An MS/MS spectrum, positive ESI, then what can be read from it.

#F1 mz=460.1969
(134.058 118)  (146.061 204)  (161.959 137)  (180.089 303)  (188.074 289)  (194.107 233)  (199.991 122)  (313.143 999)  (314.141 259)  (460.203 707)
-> Neutral losses: C6H10O4 to 314.141. It comes off at 83 s.

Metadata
Organism or sample type: Mus musculus
Instrument: Bruker impact HD (Q-TOF)
Preparation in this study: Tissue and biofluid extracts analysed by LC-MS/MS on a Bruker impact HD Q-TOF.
Material: fetal brain
Treatment: saline (vehicle control)
Time: embryonic day 17.5
Study: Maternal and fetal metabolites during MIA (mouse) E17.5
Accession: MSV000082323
